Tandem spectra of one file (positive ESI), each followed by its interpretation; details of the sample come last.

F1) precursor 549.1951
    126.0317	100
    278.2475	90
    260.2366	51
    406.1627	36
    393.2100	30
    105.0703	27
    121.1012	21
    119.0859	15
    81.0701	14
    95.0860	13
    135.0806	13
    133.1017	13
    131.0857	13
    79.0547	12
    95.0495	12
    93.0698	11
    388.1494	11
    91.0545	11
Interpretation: Small ions: 135.0806 C9H11O+, 133.1017 C10H13+, 131.0857 C10H11+, 121.1012 C9H13+, 119.0859 C9H11+, 105.0703 C8H9+, 95.0860 C7H11+, 95.0495 C6H7O+, 93.0698 C7H9+, 91.0545 C7H7+, 81.0701 C6H9+, 79.0547 C6H7+. No formula scored well. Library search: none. tR 8.0 min.

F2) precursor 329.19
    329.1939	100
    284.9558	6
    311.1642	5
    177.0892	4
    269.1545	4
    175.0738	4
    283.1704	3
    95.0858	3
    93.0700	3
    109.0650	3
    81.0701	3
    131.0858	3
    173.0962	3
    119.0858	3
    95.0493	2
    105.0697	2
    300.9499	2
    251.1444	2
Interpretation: Small ions: 131.0858 C10H11+, 119.0858 C9H11+, 109.0650 C7H9O+, 105.0697 C8H9+, 95.0858 C7H11+, 95.0493 C6H7O+, 93.0700 C7H9+, 81.0701 C6H9+. No formula scored well. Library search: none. tR 8.2 min.

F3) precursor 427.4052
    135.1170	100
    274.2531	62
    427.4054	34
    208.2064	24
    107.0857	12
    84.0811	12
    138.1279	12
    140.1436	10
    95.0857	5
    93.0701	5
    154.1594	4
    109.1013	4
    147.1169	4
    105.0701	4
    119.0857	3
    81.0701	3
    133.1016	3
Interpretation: Small ions: 140.1436 C9H18N+, 138.1279 C9H16N+, 135.1170 C10H15+, 107.0857 C8H11+, 84.0811 C5H10N+. No formula scored well. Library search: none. tR 8.2 min.

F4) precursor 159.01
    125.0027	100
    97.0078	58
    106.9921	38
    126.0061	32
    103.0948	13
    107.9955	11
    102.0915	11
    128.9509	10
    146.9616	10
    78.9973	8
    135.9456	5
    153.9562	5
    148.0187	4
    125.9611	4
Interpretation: Likely calcium adduct ion: CaC6H5N3+. Confidence 0.62. tR 8.1 min.

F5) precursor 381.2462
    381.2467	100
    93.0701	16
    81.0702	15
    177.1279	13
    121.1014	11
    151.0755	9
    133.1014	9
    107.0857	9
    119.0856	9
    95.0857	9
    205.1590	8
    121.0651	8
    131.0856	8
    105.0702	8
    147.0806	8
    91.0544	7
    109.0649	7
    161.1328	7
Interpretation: Small ions: 161.1328 C12H17+, 133.1014 C10H13+, 131.0856 C10H11+, 121.1014 C9H13+, 121.0651 C8H9O+, 119.0856 C9H11+, 109.0649 C7H9O+, 107.0857 C8H11+, 105.0702 C8H9+, 95.0857 C7H11+, 93.0701 C7H9+, 91.0544 C7H7+, 81.0702 C6H9+. Often a marker: 91.0544 (benzyl or tropylium); isomers are possible. No formula scored well. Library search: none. tR 8.2 min.

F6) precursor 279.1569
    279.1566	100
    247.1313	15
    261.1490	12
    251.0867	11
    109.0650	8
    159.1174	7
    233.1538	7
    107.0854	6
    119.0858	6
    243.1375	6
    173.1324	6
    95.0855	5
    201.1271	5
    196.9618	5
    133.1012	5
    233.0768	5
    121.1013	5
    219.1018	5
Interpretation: Small ions: 121.1013 C9H13+, 109.0650 C7H9O+, 107.0854 C8H11+, 95.0855 C7H11+. No formula scored well. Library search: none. tR 8.0 min.

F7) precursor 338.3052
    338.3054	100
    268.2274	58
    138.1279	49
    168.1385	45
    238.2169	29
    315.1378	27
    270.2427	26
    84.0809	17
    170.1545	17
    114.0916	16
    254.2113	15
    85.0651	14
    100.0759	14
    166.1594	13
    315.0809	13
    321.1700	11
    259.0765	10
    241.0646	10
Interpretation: Small ions: 170.1545 C10H20NO+, 168.1385 C10H18NO+, 166.1594 C11H20N+, 138.1279 C9H16N+, 114.0916 C6H12NO+, 100.0759 C5H10NO+, 85.0651 C5H9O+, 84.0809 C5H10N+. Often a marker: 84.0809 (lysine or pipecolate immonium); isomers are possible. No formula scored well. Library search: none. tR 8.2 min.

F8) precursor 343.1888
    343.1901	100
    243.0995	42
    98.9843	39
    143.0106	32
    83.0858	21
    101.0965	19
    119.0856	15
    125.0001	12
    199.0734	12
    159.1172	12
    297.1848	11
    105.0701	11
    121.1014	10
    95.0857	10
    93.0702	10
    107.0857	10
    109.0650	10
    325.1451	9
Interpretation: Small ions: 159.1172 C12H15+, 121.1014 C9H13+, 119.0856 C9H11+, 109.0650 C7H9O+, 107.0857 C8H11+, 105.0701 C8H9+, 101.0965 C6H13O+, 95.0857 C7H11+, 93.0702 C7H9+, 83.0858 C6H11+. No formula scored well. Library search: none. tR 8.2 min.

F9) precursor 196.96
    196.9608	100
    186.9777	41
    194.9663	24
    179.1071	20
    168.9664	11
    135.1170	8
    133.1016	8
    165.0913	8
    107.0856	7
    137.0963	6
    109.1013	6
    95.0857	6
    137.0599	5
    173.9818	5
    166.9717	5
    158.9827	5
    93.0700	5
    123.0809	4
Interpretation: No formula scored well. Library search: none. tR 8.0 min.

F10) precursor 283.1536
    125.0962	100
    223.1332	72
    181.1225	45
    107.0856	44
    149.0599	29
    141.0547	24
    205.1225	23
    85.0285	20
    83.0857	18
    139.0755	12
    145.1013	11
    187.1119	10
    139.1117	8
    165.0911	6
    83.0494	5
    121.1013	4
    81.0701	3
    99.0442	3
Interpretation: Small ions: 145.1013 C11H13+, 141.0547 C7H9O3+, 139.1117 C9H15O+, 125.0962 C8H13O+, 107.0856 C8H11+, 85.0285 C4H5O2+, 83.0857 C6H11+. No formula scored well. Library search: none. tR 7.9 min.

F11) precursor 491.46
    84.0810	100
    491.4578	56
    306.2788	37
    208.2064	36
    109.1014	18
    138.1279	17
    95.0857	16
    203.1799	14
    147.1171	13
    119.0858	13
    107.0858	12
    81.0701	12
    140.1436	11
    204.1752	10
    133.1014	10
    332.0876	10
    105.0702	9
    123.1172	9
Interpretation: Small ions: 147.1171 C11H15+, 140.1436 C9H18N+, 138.1279 C9H16N+, 133.1014 C10H13+, 123.1172 C9H15+, 119.0858 C9H11+, 109.1014 C8H13+, 107.0858 C8H11+, 105.0702 C8H9+, 95.0857 C7H11+, 84.0810 C5H10N+, 81.0701 C6H9+. Often a marker: 84.0810 (lysine or pipecolate immonium); isomers are possible. No formula scored well. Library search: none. tR 8.2 min.

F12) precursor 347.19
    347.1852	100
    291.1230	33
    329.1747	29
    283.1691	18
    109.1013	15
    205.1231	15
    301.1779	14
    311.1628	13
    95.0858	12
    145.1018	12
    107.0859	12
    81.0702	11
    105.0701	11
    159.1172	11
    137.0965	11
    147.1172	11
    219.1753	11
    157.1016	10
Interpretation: Small ions: 159.1172 C12H15+, 157.1016 C12H13+, 147.1172 C11H15+, 145.1018 C11H13+, 137.0965 C9H13O+, 109.1013 C8H13+, 107.0859 C8H11+, 105.0701 C8H9+, 95.0858 C7H11+, 81.0702 C6H9+. No formula scored well. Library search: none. tR 8.0 min.

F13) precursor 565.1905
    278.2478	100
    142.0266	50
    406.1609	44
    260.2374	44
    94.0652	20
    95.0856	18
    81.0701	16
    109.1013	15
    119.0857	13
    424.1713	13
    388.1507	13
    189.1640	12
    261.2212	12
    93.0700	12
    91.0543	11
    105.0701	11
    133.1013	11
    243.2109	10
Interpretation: Small ions: 133.1013 C10H13+, 119.0857 C9H11+, 109.1013 C8H13+, 105.0701 C8H9+, 95.0856 C7H11+, 94.0652 C6H8N+, 93.0700 C7H9+, 91.0543 C7H7+, 81.0701 C6H9+. No formula scored well. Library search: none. tR 8.2 min.

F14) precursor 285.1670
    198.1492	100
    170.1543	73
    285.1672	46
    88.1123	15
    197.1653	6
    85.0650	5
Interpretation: Small ions: 88.1123 C5H14N+, 85.0650 C5H9O+. No formula scored well. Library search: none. tR 8.1 min.

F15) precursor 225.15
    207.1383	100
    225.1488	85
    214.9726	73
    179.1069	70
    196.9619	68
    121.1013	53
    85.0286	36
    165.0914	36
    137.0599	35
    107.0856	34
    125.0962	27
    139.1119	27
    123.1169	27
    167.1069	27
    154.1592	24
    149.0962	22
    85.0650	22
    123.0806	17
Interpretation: Small ions: 149.0962 C10H13O+, 139.1119 C9H15O+, 125.0962 C8H13O+, 123.1169 C9H15+, 123.0806 C8H11O+, 121.1013 C9H13+, 107.0856 C8H11+, 85.0650 C5H9O+, 85.0286 C4H5O2+. No formula scored well. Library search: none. tR 8.0 min.

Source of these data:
Study organism: Pseudonitzschia
MS platform: Q-Exactive
Study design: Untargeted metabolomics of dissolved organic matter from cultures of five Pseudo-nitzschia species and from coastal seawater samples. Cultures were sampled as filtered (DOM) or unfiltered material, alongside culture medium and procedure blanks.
Setting: coastal seawater site
Extract: unfiltered
Material: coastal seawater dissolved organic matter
Title: Pseudonitzschia Metabolomes
